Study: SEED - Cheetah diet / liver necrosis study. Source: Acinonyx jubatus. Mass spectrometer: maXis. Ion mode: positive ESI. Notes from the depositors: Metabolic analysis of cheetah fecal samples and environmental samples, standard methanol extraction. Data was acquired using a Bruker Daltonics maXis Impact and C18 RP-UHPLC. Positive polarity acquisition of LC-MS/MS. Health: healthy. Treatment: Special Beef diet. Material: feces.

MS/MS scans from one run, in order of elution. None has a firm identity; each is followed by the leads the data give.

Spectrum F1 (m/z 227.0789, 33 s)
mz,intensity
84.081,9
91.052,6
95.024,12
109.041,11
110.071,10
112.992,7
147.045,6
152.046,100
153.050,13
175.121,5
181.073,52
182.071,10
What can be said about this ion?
Formula candidates: C8H11N4O4+ (57% of fragment height). Fragments with one fitting formula: 152.046 C6H6N3O2+, 110.071 C5H8N3+, 95.024 C4H3N2O+, 84.081 C5H10N+.

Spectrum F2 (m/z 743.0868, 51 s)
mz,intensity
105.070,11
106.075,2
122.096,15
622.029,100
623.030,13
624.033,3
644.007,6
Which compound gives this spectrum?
Fragments with one fitting formula: 122.096 C8H12N+, 105.070 C8H9+.

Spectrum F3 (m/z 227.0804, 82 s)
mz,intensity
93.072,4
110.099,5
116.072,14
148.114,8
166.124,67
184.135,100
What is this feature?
Ion formula probably C11H12N2NaO2+. Another ion of the same compound would help confirm this. Much of the strong signal is not assigned to this ion.

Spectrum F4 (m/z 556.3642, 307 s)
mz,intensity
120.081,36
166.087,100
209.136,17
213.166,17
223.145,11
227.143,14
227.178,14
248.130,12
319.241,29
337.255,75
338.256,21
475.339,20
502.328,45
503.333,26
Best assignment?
Likely Phe-CA, CC(CCC(=O)NC(Cc1ccccc1)C(=O)O)C1CCC2C3C(O)CC4CC(O)CCC4(C)C3CC(O)C12C or a close isomer (C33H49NO6, [M+H]+). A better scan would help confirm this. Estimated probability 0.88.
Fragment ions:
120.081 C8H10N+
166.087 C9H12NO2+
227.143 C16H19O+
248.130 C14H18NO3+
337.255 C24H33O+

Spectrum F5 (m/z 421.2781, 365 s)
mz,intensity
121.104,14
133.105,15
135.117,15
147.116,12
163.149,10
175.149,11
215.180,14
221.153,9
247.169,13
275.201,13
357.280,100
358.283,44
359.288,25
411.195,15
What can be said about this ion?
Fragments with one fitting formula: 163.149 C12H19+, 135.117 C10H15+.

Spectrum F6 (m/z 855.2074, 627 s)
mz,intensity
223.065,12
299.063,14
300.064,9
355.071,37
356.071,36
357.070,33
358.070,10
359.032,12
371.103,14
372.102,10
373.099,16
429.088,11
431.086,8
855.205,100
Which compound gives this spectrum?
Reads as siloxane background ion. Estimated probability 0.95.
